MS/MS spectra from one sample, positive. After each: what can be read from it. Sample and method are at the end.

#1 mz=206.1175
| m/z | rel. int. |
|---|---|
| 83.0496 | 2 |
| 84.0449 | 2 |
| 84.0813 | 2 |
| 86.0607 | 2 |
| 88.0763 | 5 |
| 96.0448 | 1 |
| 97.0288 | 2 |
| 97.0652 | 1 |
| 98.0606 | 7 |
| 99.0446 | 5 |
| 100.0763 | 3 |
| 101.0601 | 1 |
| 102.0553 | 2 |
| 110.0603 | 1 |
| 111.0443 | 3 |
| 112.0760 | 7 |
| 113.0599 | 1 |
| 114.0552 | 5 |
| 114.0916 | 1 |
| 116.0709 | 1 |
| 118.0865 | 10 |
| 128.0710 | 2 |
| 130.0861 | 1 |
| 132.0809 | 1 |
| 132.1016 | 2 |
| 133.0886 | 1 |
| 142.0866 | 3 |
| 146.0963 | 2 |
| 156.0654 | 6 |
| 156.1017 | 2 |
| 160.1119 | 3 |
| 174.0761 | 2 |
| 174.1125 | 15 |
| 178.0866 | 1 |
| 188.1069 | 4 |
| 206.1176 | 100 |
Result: Tentative composition C12H16NO2+. Retention 1.0 min.
Assigned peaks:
83.0496: C5H7O+
84.0449: C4H6NO+
84.0813: C5H10N+
86.0607: C4H8NO+
88.0763: C4H10NO+
96.0448: C5H6NO+
97.0288: C5H5O2+
97.0652: C6H9O+
98.0606: C5H8NO+
99.0446: C5H7O2+
100.0763: C5H10NO+
101.0601: C5H9O2+
102.0553: C4H8NO2+
110.0603: C6H8NO+ (loss of C6H8O)
111.0443: C6H7O2+ (loss of C6H9N)
112.0760: C6H10NO+ (loss of C6H6O)
113.0599: C6H9O2+ (loss of C6H7N)
114.0552: C5H8NO2+ (loss of C7H8)
114.0916: C6H12NO+ (loss of C6H4O)
116.0709: C5H10NO2+ (loss of C7H6)
118.0865: C5H12NO2+ (loss of C7H4)
128.0710: C6H10NO2+ (loss of C6H6)
130.0861: C6H12NO2+ (loss of C6H4)
132.0809: C9H10N+ (loss of C3H6O2)
142.0866: C7H12NO2+ (loss of C5H4)
146.0963: C10H12N+ (loss of C2H4O2)
156.1017: C8H14NO2+ (loss of C4H2)
160.1119: C11H14N+ (loss of CH2O2)
178.0866: C10H12NO2+ (loss of C2H4)
188.1069: C12H14NO+ (loss of H2O)
206.1176: C12H16NO2+ precursor

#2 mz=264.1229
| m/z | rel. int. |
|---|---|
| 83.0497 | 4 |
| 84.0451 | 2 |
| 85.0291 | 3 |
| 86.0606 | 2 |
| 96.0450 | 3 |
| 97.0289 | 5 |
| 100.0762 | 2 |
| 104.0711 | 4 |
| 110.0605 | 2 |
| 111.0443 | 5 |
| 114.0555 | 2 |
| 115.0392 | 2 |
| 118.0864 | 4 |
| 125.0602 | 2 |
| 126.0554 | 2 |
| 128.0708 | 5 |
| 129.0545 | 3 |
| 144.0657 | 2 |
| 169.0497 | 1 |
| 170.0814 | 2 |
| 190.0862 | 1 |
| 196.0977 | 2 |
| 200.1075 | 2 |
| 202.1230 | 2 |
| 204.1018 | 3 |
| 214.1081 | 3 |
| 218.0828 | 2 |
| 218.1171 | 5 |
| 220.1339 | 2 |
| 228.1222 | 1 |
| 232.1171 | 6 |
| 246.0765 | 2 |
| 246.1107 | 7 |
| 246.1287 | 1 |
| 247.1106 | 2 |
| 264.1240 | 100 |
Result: Tentative composition C14H18NO4+. Retention 1.0 min.
Assigned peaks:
83.0497: C5H7O+
84.0451: C4H6NO+
85.0291: C4H5O2+
86.0606: C4H8NO+
96.0450: C5H6NO+
97.0289: C5H5O2+
100.0762: C5H10NO+
104.0711: C4H10NO2+
110.0605: C6H8NO+
111.0443: C6H7O2+
114.0555: C5H8NO2+
115.0392: C5H7O3+
118.0864: C5H12NO2+
125.0602: C7H9O2+
126.0554: C6H8NO2+
128.0708: C6H10NO2+
129.0545: C6H9O3+
144.0657: C6H10NO3+
169.0497: C8H9O4+ (loss of C6H9N)
170.0814: C8H12NO3+ (loss of C6H6O)
190.0862: C11H12NO2+ (loss of C3H6O2)
196.0977: C10H14NO3+ (loss of C4H4O)
200.1075: C13H14NO+ (loss of CH2O2 + H2O)
202.1230: C13H16NO+ (loss of CH2O3)
204.1018: C12H14NO2+ (loss of C2H4O2)
214.1081: C10H16NO4+ (loss of C4H2)
218.0828: C12H12NO3+ (loss of C2H6O)
220.1339: C13H18NO2+ (loss of CO2)
264.1240: C14H18NO4+ precursor

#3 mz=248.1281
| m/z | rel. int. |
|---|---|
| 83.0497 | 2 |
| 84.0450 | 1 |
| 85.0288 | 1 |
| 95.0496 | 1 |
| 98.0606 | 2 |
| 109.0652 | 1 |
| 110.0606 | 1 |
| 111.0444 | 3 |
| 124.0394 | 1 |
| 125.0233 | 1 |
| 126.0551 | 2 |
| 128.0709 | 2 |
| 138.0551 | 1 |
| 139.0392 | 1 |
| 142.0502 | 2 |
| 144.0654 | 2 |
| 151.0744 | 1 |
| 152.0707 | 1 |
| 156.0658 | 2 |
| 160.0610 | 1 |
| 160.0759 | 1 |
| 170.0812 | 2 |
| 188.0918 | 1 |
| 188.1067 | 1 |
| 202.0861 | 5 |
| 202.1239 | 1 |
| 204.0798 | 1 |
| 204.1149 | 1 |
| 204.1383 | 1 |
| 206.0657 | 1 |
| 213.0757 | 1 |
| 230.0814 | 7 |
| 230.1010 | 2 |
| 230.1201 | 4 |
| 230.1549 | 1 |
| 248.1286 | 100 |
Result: The ion is C14H18NO3+. Retention 1.0 min.
Assigned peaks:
83.0497: C5H7O+
84.0450: C4H6NO+
85.0288: C4H5O2+
95.0496: C6H7O+
98.0606: C5H8NO+
109.0652: C7H9O+
110.0606: C6H8NO+
111.0444: C6H7O2+
124.0394: C6H6NO2+
125.0233: C6H5O3+
126.0551: C6H8NO2+
128.0709: C6H10NO2+
138.0551: C7H8NO2+
139.0392: C7H7O3+
142.0502: C6H8NO3+
144.0654: C6H10NO3+
152.0707: C8H10NO2+ (loss of C6H8O)
156.0658: C7H10NO3+ (loss of C7H8)
160.0759: C10H10NO+ (loss of C4H8O2)
170.0812: C8H12NO3+ (loss of C6H6)
202.0861: C12H12NO2+ (loss of C2H6O)
202.1239: C13H16NO+ (loss of CH2O2)
204.0798: C12H12O3+•
204.1149: C13H16O2+•
204.1383: C13H18NO+ (loss of CO2)
248.1286: C14H18NO3+ precursor

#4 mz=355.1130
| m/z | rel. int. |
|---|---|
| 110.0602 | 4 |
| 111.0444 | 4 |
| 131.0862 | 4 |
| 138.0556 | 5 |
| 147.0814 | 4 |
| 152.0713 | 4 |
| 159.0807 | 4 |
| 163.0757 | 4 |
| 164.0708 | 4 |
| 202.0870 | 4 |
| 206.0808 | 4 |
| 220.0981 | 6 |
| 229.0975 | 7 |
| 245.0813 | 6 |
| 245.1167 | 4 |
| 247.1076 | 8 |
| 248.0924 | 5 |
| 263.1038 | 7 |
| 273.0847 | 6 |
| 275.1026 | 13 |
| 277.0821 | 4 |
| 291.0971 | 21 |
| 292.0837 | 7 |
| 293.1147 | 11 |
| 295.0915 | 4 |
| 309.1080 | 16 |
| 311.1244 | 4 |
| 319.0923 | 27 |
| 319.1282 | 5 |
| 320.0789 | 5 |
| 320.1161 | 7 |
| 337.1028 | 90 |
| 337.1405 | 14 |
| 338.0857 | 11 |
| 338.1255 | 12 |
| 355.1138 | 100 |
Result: C15H19N2O8+; most likely C15H18N2O8 as [M+H]+. No structure assigned. Retention 1.0 min.

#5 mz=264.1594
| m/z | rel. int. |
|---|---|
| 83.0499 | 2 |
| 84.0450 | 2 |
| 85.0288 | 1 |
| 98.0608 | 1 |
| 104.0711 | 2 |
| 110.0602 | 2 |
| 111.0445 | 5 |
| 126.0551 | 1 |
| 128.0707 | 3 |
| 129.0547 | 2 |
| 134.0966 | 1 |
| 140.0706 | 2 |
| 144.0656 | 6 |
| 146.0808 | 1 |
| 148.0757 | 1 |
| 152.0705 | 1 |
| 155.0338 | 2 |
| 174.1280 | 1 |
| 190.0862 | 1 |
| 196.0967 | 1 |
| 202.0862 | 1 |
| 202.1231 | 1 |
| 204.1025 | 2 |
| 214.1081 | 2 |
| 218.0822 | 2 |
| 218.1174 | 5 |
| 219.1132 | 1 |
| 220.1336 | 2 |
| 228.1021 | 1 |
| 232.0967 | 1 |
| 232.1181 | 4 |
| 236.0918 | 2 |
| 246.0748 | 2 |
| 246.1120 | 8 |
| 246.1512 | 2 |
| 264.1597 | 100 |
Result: The ion is C15H22NO3+. Retention 1.2 min.
Assigned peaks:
83.0499: C5H7O+
84.0450: C4H6NO+
85.0288: C4H5O2+
98.0608: C5H8NO+
104.0711: C4H10NO2+
110.0602: C6H8NO+
111.0445: C6H7O2+
126.0551: C6H8NO2+
128.0707: C6H10NO2+
129.0547: C6H9O3+
134.0966: C9H12N+
140.0706: C7H10NO2+
144.0656: C6H10NO3+
146.0808: C6H12NO3+
148.0757: C9H10NO+
152.0705: C8H10NO2+
174.1280: C12H16N+ (loss of C3H6O3)
190.0862: C11H12NO2+ (loss of C4H10O)
196.0967: C10H14NO3+ (loss of C5H8)
202.0862: C12H12NO2+ (loss of C3H10O)
202.1231: C13H16NO+ (loss of C2H6O2)
204.1025: C12H14NO2+ (loss of C3H8O)
218.1174: C13H16NO2+ (loss of C2H6O)
220.1336: C13H18NO2+ (loss of C2H4O)
264.1597: C15H22NO3+ precursor

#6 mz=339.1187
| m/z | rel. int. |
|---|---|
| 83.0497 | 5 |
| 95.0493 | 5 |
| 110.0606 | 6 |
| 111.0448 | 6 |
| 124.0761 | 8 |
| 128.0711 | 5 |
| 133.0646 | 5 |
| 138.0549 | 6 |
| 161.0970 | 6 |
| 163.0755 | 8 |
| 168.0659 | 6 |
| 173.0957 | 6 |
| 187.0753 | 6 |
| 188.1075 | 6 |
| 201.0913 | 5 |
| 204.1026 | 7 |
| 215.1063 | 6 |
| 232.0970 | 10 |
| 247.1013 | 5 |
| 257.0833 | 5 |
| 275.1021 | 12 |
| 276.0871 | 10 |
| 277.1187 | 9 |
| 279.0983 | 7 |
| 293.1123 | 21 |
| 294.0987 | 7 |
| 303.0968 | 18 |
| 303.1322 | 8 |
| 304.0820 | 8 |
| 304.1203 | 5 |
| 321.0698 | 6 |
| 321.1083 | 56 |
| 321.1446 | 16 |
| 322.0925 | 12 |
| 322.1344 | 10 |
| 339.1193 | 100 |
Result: C15H19N2O7+; most likely C15H18N2O7 as [M+H]+. No structure assigned. Retention 1.0 min.

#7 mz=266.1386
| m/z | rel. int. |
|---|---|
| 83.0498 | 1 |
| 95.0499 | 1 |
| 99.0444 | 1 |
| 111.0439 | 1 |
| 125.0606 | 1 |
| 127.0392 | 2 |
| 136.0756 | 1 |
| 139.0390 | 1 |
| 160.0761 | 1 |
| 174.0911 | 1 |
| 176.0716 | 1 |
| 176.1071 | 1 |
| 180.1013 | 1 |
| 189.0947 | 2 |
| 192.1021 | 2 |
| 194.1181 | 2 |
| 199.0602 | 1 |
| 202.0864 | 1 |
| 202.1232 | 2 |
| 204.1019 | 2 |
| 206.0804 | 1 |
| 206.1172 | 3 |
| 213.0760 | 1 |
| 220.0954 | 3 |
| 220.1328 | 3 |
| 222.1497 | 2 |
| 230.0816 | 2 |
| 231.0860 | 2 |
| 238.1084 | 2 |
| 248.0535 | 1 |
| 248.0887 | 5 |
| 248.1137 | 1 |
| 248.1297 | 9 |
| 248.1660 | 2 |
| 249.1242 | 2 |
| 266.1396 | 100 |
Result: The ion is C14H20NO4+. A better scan would help confirm this. Retention 1.1 min.
Assigned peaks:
83.0498: C5H7O+
95.0499: C6H7O+
99.0444: C5H7O2+
111.0439: C6H7O2+
125.0606: C7H9O2+
127.0392: C6H7O3+
136.0756: C8H10NO+
139.0390: C7H7O3+
160.0761: C10H10NO+
174.0911: C11H12NO+ (loss of C3H8O3)
176.0716: C10H10NO2+ (loss of C4H10O2)
176.1071: C11H14NO+ (loss of C3H6O3)
192.1021: C11H14NO2+ (loss of C3H6O2)
194.1181: C11H16NO2+ (loss of C3H4O2)
202.0864: C12H12NO2+ (loss of C2H8O2)
202.1232: C13H16NO+ (loss of CH2O2 + H2O)
204.1019: C12H14NO2+ (loss of C2H6O2)
222.1497: C13H20NO2+ (loss of CO2)
238.1084: C12H16NO4+ (loss of C2H4)
248.1297: C14H18NO3+ (loss of H2O)
266.1396: C14H20NO4+ precursor

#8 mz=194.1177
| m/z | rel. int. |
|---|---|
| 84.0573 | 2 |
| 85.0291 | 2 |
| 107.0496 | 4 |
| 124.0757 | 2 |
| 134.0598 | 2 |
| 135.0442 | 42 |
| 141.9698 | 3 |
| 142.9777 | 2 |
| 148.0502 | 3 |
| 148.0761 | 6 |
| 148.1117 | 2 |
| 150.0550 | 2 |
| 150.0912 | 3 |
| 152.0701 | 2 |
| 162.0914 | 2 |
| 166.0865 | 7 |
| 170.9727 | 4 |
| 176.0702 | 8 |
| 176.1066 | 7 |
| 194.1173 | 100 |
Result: C11H16NO2+; most likely C11H15NO2 as [M+H]+. No structure assigned. A better scan would help confirm this. Retention 1.0 min.
Assigned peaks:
85.0291: C4H5O2+
107.0496: C7H7O+ (loss of C4H9NO)
124.0757: C7H10NO+ (loss of C4H6O)
134.0598: C8H8NO+ (loss of C3H8O)
135.0442: C8H7O2+ (loss of C3H9N)
148.0761: C9H10NO+ (loss of C2H6O)
148.1117: C10H14N+ (loss of CH2O2)
150.0550: C8H8NO2+ (loss of C3H8)
150.0912: C9H12NO+ (loss of C2H4O)
162.0914: C10H12NO+ (loss of CH4O)
166.0865: C9H12NO2+ (loss of C2H4)
194.1173: C11H16NO2+ precursor

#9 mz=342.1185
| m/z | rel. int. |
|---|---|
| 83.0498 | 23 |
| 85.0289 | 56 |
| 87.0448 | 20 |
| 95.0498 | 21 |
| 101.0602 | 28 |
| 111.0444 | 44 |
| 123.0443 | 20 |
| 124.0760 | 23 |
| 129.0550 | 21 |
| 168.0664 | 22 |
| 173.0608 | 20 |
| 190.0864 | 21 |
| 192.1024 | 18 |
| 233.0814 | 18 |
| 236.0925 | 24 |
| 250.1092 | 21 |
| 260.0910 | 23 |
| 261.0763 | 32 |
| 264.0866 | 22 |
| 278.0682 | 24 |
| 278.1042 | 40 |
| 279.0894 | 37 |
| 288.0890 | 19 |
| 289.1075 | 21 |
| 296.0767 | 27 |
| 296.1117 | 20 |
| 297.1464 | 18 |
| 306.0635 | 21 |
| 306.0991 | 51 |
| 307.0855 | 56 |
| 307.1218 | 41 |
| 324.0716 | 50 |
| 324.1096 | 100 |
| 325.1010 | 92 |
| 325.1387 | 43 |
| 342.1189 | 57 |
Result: Tentative composition C15H20NO8+. Retention 1.2 min.
Assigned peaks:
83.0498: C5H7O+
85.0289: C4H5O2+
87.0448: C4H7O2+
95.0498: C6H7O+
101.0602: C5H9O2+
111.0444: C6H7O2+
123.0443: C7H7O2+
124.0760: C7H10NO+
129.0550: C6H9O3+
168.0664: C8H10NO3+
173.0608: C11H9O2+
190.0864: C11H12NO2+
192.1024: C11H14NO2+
233.0814: C13H13O4+
236.0925: C12H14NO4+
250.1092: C13H16NO4+ (loss of C2H4O4)
260.0910: C11H16O7+•
261.0763: C14H13O5+ (loss of CH7NO3)
278.1042: C14H16NO5+ (loss of CH2O2 + H2O)
296.0767: C13H14NO7+ (loss of C2H6O)
306.0991: C15H16NO6+ (loss of 2 H2O)
324.1096: C15H18NO7+ (loss of H2O)
342.1189: C15H20NO8+ precursor

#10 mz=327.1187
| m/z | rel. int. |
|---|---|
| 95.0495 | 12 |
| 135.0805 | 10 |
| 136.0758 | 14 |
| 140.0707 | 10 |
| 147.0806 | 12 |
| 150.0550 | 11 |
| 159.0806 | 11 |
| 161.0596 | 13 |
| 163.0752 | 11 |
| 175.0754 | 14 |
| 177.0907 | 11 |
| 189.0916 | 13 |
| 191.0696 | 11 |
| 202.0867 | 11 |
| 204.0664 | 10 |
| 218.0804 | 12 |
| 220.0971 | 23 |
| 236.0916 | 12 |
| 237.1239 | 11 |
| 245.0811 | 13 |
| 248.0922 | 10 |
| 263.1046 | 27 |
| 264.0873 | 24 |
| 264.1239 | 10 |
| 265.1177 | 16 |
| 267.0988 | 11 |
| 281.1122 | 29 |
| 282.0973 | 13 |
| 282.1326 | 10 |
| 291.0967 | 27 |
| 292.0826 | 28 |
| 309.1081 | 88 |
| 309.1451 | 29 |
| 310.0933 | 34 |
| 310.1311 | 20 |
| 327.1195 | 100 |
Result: The ion is C14H19N2O7+. Retention 1.2 min.
Assigned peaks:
95.0495: C6H7O+
135.0805: C9H11O+
136.0758: C8H10NO+
140.0707: C7H10NO2+
147.0806: C10H11O+
150.0550: C8H8NO2+
159.0806: C11H11O+
161.0596: C10H9O2+
163.0752: C10H11O2+
175.0754: C11H11O2+
189.0916: C12H13O2+
202.0867: C12H12NO2+
204.0664: C11H10NO3+
220.0971: C12H14NO3+
237.1239: C12H17N2O3+ (loss of C2H2O4)
248.0922: C13H14NO4+ (loss of CH5NO3)
263.1046: C13H15N2O4+ (loss of CH2O2 + H2O)
264.0873: C13H14NO5+ (loss of CH5NO2)
267.0988: C12H15N2O5+ (loss of C2H4O2)
292.0826: C14H14NO6+ (loss of H2O + NH3)
310.0933: C14H16NO7+ (loss of NH3)
327.1195: C14H19N2O7+ precursor

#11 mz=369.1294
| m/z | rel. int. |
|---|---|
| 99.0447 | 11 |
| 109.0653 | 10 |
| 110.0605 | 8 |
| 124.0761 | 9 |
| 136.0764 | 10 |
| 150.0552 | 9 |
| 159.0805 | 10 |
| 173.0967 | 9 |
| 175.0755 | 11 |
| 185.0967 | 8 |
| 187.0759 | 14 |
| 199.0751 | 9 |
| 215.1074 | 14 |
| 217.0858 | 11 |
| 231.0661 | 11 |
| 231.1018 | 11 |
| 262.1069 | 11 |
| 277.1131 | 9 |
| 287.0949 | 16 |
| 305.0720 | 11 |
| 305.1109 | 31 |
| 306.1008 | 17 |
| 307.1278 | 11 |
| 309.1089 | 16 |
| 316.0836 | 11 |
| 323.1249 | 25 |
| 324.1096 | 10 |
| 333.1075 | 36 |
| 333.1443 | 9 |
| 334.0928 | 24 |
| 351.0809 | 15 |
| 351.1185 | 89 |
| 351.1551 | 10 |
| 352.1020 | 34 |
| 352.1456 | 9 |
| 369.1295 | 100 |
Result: The ion is C16H21N2O8+. A better scan would help confirm this. Retention 1.1 min.

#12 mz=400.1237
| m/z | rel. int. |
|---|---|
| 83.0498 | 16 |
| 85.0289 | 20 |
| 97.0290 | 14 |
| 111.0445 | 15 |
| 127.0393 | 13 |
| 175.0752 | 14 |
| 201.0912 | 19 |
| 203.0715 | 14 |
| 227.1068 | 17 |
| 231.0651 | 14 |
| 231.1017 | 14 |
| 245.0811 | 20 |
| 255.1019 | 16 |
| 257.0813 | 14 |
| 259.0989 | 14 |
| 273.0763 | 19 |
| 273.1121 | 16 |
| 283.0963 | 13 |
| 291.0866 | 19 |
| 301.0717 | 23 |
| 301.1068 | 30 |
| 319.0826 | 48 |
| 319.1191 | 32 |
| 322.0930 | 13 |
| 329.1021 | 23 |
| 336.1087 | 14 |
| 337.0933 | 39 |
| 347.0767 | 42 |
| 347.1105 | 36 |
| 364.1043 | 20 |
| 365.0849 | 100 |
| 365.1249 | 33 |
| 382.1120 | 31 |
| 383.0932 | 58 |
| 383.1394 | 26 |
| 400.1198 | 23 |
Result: Tentative composition C17H22NO10+. Retention 1.0 min.
Assigned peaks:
83.0498: C5H7O+
85.0289: C4H5O2+
97.0290: C5H5O2+
111.0445: C6H7O2+
127.0393: C6H7O3+
175.0752: C11H11O2+
201.0912: C13H13O2+
203.0715: C12H11O3+
227.1068: C15H15O2+
231.0651: C13H11O4+
231.1017: C14H15O3+
245.0811: C14H13O4+
255.1019: C16H15O3+
257.0813: C15H13O4+
273.0763: C15H13O5+
291.0866: C15H15O6+
301.0717: C16H13O6+ (loss of CH9NO4)
319.0826: C16H15O7+ (loss of CH7NO3)
322.0930: C15H16NO7+ (loss of C2H6O3)
336.1087: C16H18NO7+ (loss of CH2O2 + H2O)
337.0933: C16H17O8+ (loss of CH5NO2)
347.0767: C17H15O8+ (loss of 2 H2O + NH3)
364.1043: C17H18NO8+ (loss of 2 H2O)

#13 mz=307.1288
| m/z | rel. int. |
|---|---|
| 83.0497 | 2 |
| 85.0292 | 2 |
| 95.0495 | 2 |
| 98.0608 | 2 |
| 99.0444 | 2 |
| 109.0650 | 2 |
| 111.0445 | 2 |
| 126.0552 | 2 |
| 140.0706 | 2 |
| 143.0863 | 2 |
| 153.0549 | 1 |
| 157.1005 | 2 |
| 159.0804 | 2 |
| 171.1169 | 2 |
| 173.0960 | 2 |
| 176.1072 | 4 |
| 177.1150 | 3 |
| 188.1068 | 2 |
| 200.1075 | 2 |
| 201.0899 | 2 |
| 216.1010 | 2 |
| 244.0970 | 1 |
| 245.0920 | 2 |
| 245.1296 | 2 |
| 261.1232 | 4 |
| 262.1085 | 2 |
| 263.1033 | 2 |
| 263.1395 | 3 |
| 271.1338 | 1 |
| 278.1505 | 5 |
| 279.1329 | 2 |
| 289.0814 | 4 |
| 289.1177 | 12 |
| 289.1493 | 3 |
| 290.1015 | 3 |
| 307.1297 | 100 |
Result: C15H19N2O5+; most likely C15H18N2O5 as [M+H]+. No structure assigned. Retention 1.0 min.
Assigned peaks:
83.0497: C5H7O+
85.0292: C4H5O2+
95.0495: C6H7O+
98.0608: C5H8NO+
99.0444: C5H7O2+
109.0650: C7H9O+
111.0445: C6H7O2+
126.0552: C6H8NO2+
140.0706: C7H10NO2+
143.0863: C11H11+
153.0549: C8H9O3+
159.0804: C11H11O+
171.1169: C13H15+
176.1072: C11H14NO+
177.1150: C11H15NO+•
188.1068: C12H14NO+
200.1075: C13H14NO+
244.0970: C14H14NO3+ (loss of CH5NO2)
245.1296: C14H17N2O2+ (loss of CH2O3)
262.1085: C14H16NO4+ (loss of CH3NO)
263.1033: C13H15N2O4+ (loss of C2H4O)
263.1395: C14H19N2O3+ (loss of CO2)
307.1297: C15H19N2O5+ precursor

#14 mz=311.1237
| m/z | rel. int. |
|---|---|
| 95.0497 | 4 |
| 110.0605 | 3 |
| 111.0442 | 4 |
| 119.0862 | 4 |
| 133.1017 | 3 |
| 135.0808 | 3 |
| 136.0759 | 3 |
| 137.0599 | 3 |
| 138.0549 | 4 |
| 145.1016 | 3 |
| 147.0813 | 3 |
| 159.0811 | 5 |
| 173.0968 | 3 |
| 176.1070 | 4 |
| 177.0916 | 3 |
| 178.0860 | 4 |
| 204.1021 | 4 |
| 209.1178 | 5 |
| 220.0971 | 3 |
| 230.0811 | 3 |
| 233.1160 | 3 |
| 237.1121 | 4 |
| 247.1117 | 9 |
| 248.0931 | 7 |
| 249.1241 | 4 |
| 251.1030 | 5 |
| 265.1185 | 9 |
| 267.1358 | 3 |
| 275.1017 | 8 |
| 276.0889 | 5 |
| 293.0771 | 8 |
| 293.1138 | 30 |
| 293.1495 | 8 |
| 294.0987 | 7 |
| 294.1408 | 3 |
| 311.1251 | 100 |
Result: C14H19N2O6+; most likely C14H18N2O6 as [M+H]+. No structure assigned. Retention 0.9 min.
Assigned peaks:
95.0497: C6H7O+
110.0605: C6H8NO+
111.0442: C6H7O2+
119.0862: C9H11+
135.0808: C9H11O+
136.0759: C8H10NO+
137.0599: C8H9O2+
138.0549: C7H8NO2+
147.0813: C10H11O+
159.0811: C11H11O+
176.1070: C11H14NO+
177.0916: C11H13O2+
178.0860: C10H12NO2+
204.1021: C12H14NO2+
209.1178: C12H17O3+
220.0971: C12H14NO3+ (loss of C2H5NO3)
230.0811: C13H12NO3+ (loss of CH7NO3)
237.1121: C13H17O4+ (loss of CH2N2O2)
248.0931: C13H14NO4+ (loss of CH5NO2)
249.1241: C13H17N2O3+ (loss of CH2O3)
251.1030: C12H15N2O4+ (loss of C2H4O2)
265.1185: C13H17N2O4+ (loss of CH2O2)
267.1358: C13H19N2O4+ (loss of CO2)
293.1138: C14H17N2O5+ (loss of H2O)
294.0987: C14H16NO6+ (loss of NH3)
311.1251: C14H19N2O6+ precursor

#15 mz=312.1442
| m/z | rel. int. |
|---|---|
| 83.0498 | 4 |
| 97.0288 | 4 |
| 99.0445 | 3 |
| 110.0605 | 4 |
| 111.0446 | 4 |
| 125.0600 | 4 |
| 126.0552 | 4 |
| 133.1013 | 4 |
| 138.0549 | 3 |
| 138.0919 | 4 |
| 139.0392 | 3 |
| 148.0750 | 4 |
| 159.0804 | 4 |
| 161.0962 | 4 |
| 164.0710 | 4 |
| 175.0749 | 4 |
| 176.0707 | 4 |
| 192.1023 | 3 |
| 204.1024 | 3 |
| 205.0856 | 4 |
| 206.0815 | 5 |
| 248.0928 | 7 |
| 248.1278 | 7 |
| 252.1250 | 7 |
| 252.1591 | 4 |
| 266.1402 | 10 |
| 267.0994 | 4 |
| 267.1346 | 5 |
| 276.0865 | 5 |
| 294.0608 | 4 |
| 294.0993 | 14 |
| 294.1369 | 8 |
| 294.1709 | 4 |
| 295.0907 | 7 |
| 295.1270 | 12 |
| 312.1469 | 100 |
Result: C15H22NO6+; most likely C15H21NO6 as [M+H]+. No structure assigned. Retention 0.9 min.
Assigned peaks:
83.0498: C5H7O+
97.0288: C5H5O2+
99.0445: C5H7O2+
110.0605: C6H8NO+
111.0446: C6H7O2+
125.0600: C7H9O2+
126.0552: C6H8NO2+
138.0549: C7H8NO2+
138.0919: C8H12NO+
139.0392: C7H7O3+
159.0804: C11H11O+
161.0962: C11H13O+
164.0710: C9H10NO2+
176.0707: C10H10NO2+
192.1023: C11H14NO2+
204.1024: C12H14NO2+
206.0815: C11H12NO3+
248.0928: C13H14NO4+ (loss of C2H8O2)
252.1250: C13H18NO4+ (loss of C2H4O2)
266.1402: C14H20NO4+ (loss of CH2O2)
312.1469: C15H22NO6+ precursor
Candidates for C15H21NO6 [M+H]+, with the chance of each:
Domoic acid, CC(=CC=CC(C)C(=O)O)C1CNC(C(=O)O)C1CC(=O)O, p=24%
Isodomoic acid c, C=C(CCC=C(C)C(=O)O)C1CNC(C(=O)O)C1CC(=O)O, p=12%
Isodomoic acid B, CC(=CCC=C(C)C1CNC(C(=O)O)C1CC(=O)O)C(=O)O, p=8%
something else, p=56%

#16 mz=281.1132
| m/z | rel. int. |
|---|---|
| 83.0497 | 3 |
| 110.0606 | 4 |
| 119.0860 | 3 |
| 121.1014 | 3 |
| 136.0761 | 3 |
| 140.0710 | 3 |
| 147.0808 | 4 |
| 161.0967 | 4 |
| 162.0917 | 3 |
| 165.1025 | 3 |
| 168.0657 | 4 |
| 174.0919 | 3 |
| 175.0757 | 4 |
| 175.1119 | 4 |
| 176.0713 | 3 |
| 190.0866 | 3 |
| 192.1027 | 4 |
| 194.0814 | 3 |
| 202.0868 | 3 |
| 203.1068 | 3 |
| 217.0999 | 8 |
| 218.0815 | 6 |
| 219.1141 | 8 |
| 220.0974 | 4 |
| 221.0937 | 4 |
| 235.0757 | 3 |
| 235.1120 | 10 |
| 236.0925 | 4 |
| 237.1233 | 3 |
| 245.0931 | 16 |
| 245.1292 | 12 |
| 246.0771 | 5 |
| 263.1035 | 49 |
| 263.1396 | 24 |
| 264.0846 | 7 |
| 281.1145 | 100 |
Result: The ion is C13H17N2O5+. A better scan would help confirm this. Retention 1.2 min.
Assigned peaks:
83.0497: C5H7O+
110.0606: C6H8NO+
119.0860: C9H11+
121.1014: C9H13+
136.0761: C8H10NO+
140.0710: C7H10NO2+
147.0808: C10H11O+
161.0967: C11H13O+
162.0917: C10H12NO+
165.1025: C9H13N2O+
168.0657: C8H10NO3+
174.0919: C11H12NO+
175.0757: C11H11O2+
175.1119: C12H15O+
176.0713: C10H10NO2+
190.0866: C11H12NO2+ (loss of C2H5NO3)
192.1027: C11H14NO2+ (loss of C2H3NO3)
194.0814: C10H12NO3+ (loss of C3H5NO2)
202.0868: C12H12NO2+ (loss of CH5NO3)
218.0815: C12H12NO3+ (loss of CH5NO2)
219.1141: C12H15N2O2+ (loss of CH2O3)
220.0974: C12H14NO3+ (loss of CH3NO2)
221.0937: C11H13N2O3+ (loss of C2H4O2)
236.0925: C12H14NO4+ (loss of CH3NO)
237.1233: C12H17N2O3+ (loss of CO2)
245.0931: C13H13N2O3+ (loss of 2 H2O)
246.0771: C13H12NO4+ (loss of H2O + NH3)
263.1035: C13H15N2O4+ (loss of H2O)
281.1145: C13H17N2O5+ precursor

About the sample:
Source given for the study: environmental samples
MS platform: Q Exactive
Preparation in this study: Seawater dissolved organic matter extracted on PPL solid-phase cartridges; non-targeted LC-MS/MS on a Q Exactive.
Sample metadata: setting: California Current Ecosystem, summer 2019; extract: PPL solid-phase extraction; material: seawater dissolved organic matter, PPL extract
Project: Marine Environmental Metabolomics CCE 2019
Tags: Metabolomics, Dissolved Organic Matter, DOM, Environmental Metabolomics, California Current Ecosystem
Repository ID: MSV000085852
